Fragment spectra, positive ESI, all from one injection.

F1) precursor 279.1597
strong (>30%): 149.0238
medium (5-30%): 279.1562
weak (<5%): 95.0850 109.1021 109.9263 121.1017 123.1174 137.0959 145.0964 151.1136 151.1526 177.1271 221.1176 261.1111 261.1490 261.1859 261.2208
[M+H]+ of C16H22O4; a weak lead is Dibutyl phthalate, CCCCOC(=O)c1ccccc1C(=O)OCCCC or something close to it. Class: Benzene and substituted derivatives. Confidence 0.51. RT = 302 s.
Structure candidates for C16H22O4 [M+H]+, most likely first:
  Dibutyl phthalate, CCCCOC(=O)c1ccccc1C(=O)OCCCC, p=0.51
  Diisobutyl phthalate, CC(C)COC(=O)c1ccccc1C(=O)OCC(C)C, p=0.07
  MEHP, CCCCC(CC)COC(=O)c1ccccc1C(=O)O, p=0.05
  something else, p=0.37

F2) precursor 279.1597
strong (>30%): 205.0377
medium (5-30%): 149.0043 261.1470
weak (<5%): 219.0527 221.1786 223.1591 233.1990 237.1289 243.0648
Composition C16H23O4+; not identified further. A better scan would help confirm this. Some main peaks are unassigned, so the spectrum may be mixed. RT = 302 s

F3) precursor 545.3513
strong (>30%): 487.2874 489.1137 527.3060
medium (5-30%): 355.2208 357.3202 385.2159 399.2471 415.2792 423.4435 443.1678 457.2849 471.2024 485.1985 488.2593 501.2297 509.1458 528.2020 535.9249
Ion formula probably C31H50N2O4P+. This ion alone may not settle the call. Some main peaks are unassigned, so the spectrum may be mixed. RT = 304 s

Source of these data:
Sample origin: Homo sapiens
Instrument: LTQ Velos ETD
Preparation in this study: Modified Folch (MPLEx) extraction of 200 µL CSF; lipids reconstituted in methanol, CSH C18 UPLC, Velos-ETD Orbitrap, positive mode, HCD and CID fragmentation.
Method: lipidomics LC-MS/MS positive mode
Clinical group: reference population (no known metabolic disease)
Material: cerebrospinal fluid
Dataset: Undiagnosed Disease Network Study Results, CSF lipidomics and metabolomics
